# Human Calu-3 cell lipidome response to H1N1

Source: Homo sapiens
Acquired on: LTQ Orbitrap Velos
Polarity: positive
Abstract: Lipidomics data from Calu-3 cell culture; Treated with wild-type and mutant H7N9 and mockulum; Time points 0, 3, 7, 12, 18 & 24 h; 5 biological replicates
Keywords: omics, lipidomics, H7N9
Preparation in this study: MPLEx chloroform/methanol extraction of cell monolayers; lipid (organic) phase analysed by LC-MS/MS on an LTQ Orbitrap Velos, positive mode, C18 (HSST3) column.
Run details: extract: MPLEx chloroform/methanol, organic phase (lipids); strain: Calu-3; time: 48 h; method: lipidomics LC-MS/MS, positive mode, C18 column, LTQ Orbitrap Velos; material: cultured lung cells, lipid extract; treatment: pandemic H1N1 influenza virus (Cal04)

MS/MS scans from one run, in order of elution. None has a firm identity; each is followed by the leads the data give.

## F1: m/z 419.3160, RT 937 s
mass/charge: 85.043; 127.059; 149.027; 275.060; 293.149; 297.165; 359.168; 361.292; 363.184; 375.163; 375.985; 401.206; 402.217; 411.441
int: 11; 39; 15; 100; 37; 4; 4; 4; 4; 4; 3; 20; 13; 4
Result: The ion is C26H43O4+. This scan alone may not settle the call. Some main peaks are unassigned, so the spectrum may be mixed.

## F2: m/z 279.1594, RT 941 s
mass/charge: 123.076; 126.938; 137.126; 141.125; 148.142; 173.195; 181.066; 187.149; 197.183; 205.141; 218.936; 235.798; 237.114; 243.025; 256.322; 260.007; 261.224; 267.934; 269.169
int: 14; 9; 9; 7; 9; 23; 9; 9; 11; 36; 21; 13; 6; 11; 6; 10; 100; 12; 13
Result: The ion is C16H23O4+. This scan alone may not settle the call.

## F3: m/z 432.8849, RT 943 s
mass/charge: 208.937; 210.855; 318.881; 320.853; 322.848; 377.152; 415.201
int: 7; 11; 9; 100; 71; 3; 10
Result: Reads as inorganic or metal-containing ion. This scan alone may not settle the call. (p = 0.78)

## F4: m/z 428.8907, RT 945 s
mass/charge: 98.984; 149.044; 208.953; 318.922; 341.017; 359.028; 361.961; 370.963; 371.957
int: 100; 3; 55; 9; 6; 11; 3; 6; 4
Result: [M+H]+ of C9H15Cl6O4P; probably Tris(1,3-dichloro-2-propyl) phosphate, O=P(OC(CCl)CCl)(OC(CCl)CCl)OC(CCl)CCl or a near isomer. Likely class: Organic phosphoric acids and derivatives. (p = 0.77).
Peaks: 208.953 C3H8Cl2O4P+
Structure candidates for C9H15Cl6O4P [M+H]+, most likely first: 0.40 Tris(1,3-dichloro-2-propyl) phosphate, O=P(OC(CCl)CCl)(OC(CCl)CCl)OC(CCl)CCl; 0.60 not listed

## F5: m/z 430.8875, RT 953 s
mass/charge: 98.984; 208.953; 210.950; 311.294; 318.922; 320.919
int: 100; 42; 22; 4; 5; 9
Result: Reads as inorganic or metal-containing ion. (p = 0.80)

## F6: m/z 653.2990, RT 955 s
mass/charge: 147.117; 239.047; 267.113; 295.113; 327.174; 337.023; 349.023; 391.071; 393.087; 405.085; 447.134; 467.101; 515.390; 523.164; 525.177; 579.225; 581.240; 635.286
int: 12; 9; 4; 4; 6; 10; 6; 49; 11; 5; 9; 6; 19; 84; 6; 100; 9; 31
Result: Mass differences fit H2O to 635.286. By mass alone: 147.117 C11H15+. No formula scored well. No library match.

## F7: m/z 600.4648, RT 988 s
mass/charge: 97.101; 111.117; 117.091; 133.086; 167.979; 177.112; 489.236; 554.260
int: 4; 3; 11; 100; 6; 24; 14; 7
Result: [M+NH4]+ of C30H62O10; probably Polidocanol, CCCCCCCCCCCCOCCOCCOCCOCCOCCOCCOCCOCCOCCO or a near isomer. Likely class: Organooxygen compounds. (p = 0.88).
Peaks: 177.112 C8H17O4+; 133.086 C6H13O3+; 117.091 C6H13O2+; 97.101 C7H13+
Structure candidates for C30H62O10 [M+NH4]+, most likely first: 0.88 Polidocanol, CCCCCCCCCCCCOCCOCCOCCOCCOCCOCCOCCOCCOCCO; 0.12 not listed

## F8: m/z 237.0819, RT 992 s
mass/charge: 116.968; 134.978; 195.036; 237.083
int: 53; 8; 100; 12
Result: Probably not a sample metabolite as such: calcium adduct ion, CaC8H21O3S+. (p = 0.93)

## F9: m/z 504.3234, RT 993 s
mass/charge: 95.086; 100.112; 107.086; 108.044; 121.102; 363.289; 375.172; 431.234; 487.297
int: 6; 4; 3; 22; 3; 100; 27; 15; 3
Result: Best ion formula, uncertain: C29H47NO4P+. This scan alone may not settle the call.

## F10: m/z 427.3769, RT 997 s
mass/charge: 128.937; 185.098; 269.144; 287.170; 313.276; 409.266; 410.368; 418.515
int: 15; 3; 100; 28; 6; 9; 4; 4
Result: The ion is C26H51O4+. This scan alone may not settle the call. Some main peaks are unassigned, so the spectrum may be mixed.

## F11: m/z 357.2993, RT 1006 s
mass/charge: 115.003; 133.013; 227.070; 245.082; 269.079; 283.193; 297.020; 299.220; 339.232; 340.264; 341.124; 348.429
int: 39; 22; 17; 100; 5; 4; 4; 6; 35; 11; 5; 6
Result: Best ion formula, uncertain: C21H41O4+. This scan alone may not settle the call. Some main peaks are unassigned, so the spectrum may be mixed.

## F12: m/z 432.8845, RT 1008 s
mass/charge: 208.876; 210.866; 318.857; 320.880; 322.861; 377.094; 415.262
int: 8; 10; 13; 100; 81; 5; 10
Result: Reads as inorganic or metal-containing ion. This scan alone may not settle the call. (p = 0.68)

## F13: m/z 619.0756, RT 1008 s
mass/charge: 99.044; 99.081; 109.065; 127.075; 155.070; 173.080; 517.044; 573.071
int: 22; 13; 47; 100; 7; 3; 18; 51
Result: Mass differences fit CH2O2 to 573.071. By mass alone: 109.065 C7H9O+, 99.081 C6H11O+, 99.044 C5H7O2+. Candidate ion formulas, none certain: C23H23O20+, score 0.35; C18H23N2O22+, score 0.23; C21H24NaO20+, score 0.22. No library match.

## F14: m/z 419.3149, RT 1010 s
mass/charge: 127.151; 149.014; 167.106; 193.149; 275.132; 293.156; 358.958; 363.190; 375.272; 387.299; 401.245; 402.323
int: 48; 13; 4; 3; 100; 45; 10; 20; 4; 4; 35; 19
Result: Best ion formula, uncertain: C26H43O4+. This scan alone may not settle the call. Some main peaks are unassigned, so the spectrum may be mixed.

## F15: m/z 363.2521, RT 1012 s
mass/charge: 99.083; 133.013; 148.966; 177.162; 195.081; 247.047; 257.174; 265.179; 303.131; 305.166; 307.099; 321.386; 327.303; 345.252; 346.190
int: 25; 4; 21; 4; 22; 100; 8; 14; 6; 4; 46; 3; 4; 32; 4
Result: Best ion formula, uncertain: C22H35O4+. This scan alone may not settle the call. Some main peaks are unassigned, so the spectrum may be mixed.

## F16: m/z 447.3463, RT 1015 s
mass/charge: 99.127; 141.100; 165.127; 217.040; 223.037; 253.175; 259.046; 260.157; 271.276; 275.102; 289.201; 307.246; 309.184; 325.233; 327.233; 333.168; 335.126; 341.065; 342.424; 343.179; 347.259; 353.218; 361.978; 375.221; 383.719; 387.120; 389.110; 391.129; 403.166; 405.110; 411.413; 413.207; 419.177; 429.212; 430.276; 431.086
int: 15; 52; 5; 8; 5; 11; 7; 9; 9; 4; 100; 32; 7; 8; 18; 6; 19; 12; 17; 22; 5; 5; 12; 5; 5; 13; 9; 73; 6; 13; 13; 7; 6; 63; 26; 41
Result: Best ion formula, uncertain: C28H47O4+. This scan alone may not settle the call. Some main peaks are unassigned, so the spectrum may be mixed.
